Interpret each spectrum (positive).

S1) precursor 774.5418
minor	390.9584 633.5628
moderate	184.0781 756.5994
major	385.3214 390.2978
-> Best ion formula, uncertain: C45H77NO7P+. RT 1195 s.

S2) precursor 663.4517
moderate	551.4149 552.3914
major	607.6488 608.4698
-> Composition C42H64O4P+; not identified further. This scan alone may not settle the call. Much of the strong signal is not assigned to this ion. RT 1270 s.

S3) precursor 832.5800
minor	489.2372 [C25H39NaO6P+] 832.5818 [C46H84NNaO8P+ (precursor)]
moderate	341.3047 [C21H41O3+] 627.5341 [C41H71O4+] 773.5081 [C43H75NaO8P+ (loss of C3H9N)]
major	146.9817 [C2H5NaO4P+] 649.5159
-> Tentatively the lipid PC 38:4 (C46H84NO8P, [M+Na]+). (p = 0.50). RT 1243 s.

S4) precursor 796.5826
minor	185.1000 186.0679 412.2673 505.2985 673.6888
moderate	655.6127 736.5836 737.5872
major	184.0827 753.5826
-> Best ion formula, uncertain: C45H83NO8P+. This scan alone may not settle the call. RT 1194 s.

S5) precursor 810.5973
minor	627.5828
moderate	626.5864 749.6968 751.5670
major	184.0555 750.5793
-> Best ion formula, uncertain: C46H85NO8P+. This scan alone may not settle the call. RT 1253 s.

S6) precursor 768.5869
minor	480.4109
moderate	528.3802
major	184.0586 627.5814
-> Composition C44H83NO7P+; not identified further. This scan alone may not settle the call. RT 1233 s.

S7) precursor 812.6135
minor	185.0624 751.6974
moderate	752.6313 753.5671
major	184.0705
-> Best ion formula, uncertain: C46H87NO8P+. RT 1268 s.

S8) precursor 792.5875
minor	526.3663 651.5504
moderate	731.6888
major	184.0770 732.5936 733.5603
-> Best ion formula, uncertain: C46H83NO7P+. RT 1200 s.

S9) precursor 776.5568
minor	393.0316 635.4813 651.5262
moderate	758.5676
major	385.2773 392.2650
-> C45H79NO7P+; most likely C45H78NO7P as [M+H]+. No structure assigned. RT 1292 s.

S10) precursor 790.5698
minor	608.5103
moderate	146.9818 [C2H5NaO4P+] 585.5238 [C39H69O3+] 732.5026 790.5727 [C44H82NNaO7P+ (precursor)]
major	607.5063 731.4982 [C41H73NaO7P+ (loss of C3H9N)]
-> C44H82NNaO7P+; most likely C44H82NO7P as [M+Na]+. No structure assigned. Class: Glycerophospholipids. (p = 0.75). RT 1202 s.

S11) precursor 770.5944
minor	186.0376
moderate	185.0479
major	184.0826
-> Best ion formula, uncertain: C44H83NO7P+. The selected precursor is its M+2 isotope peak. RT 1209 s.

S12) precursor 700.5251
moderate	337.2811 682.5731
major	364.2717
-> Composition C39H75NO7P+; not identified further. This scan alone may not settle the call. RT 1237 s.

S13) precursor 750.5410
minor	609.5751 721.3824
moderate	361.3339 [C24H43NO+•] 387.3671 732.6338
major	364.2930 390.2999 [C24H40NO3+]
-> Likely the lipid PE 38:4 (C43H78NO8P, [M+H-H2O]+). This scan alone may not settle the call. (p = 0.75). RT 1222 s.

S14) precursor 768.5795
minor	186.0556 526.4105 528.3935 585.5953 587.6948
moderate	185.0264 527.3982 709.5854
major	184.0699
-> Best ion formula, uncertain: C44H81NO7P+. The selected precursor is its M+2 isotope peak. RT 1191 s.

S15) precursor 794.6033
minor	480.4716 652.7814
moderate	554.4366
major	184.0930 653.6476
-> Best ion formula, uncertain: C46H85NO7P+. This scan alone may not settle the call. RT 1266 s.

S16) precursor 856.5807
minor	469.2692 513.2377 [C27H39NaO6P+] 674.5280
moderate	651.5349 [C43H71O4+] 797.5099 [C45H75NaO8P+ (loss of C3H9N)]
major	146.9818 [C2H5NaO4P+] 673.5165
-> Tentatively the lipid PC 40:6 (C48H84NO8P, [M+Na]+). (p = 0.61). RT 1218 s.

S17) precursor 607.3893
minor	383.1398 607.3886 [C38H56O4P+ (precursor)]
major	439.2026 [C26H32O4P+] 495.2653 [C30H40O4P+] 551.3284 [C34H48O4P+ (loss of C4H8)]
-> C38H56O4P+; most likely C38H55O4P as [M+H]+. No structure assigned. Class: Organic phosphoric acids and derivatives. (p = 0.88). RT 1272 s.
Possible structures for C38H55O4P [M+H]+ (probability): CC(C)(C)c1ccc(OP(=O)(Oc2ccc(C(C)(C)C)cc2C(C)(C)C)Oc2ccc(C(C)(C)C)cc2C(C)(C)C)cc1 (in silico): 0.16; (2-tert-butylphenyl) bis(2,4-ditert-butylphenyl) phosphate, CC(C)(C)c1ccc(OP(=O)(Oc2ccccc2C(C)(C)C)Oc2ccc(C(C)(C)C)cc2C(C)(C)C)c(C(C)(C)C)c1: 0.04; something else: 0.80

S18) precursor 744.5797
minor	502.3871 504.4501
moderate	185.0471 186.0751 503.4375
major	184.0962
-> Best ion formula, uncertain: C42H81NO7P+. The selected precursor is its M+2 isotope peak. (p = 0.50). RT 1200 s.

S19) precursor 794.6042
minor	508.3619 611.6179 733.9608
moderate	526.3288 [C28H49NO6P+] 653.5812
major	184.0312 734.6098 735.5725
-> C46H85NO7P+; most likely C46H84NO7P as [M+H]+. No structure assigned. This scan alone may not settle the call. (p = 0.74). RT 1299 s.

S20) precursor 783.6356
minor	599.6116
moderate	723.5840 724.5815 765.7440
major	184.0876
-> Likely the lipid SM 40:3;O2 (C45H87N2O6P, [M+H]+). This scan alone may not settle the call. (p = 0.84). RT 1247 s.

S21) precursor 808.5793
minor	626.5207
moderate	184.0732 465.2372 [C23H39NaO6P+] 808.5827 [C44H84NNaO8P+ (precursor)]
major	146.9817 [C2H5NaO4P+] 603.5341 [C39H71O4+] 625.5156 749.5090 [C41H75NaO8P+ (loss of C3H9N)]
-> Composition C44H84NNaO8P+; not identified further. Class: Glycerophospholipids. (p = 0.95). RT 1264 s.

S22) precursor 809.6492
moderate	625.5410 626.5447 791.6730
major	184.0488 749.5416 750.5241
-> Best ion formula, uncertain: C47H90N2O6P+. This scan alone may not settle the call. Much of the strong signal is not assigned to this ion. RT 1272 s.

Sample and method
MS platform: LTQ Velos ETD
Sample: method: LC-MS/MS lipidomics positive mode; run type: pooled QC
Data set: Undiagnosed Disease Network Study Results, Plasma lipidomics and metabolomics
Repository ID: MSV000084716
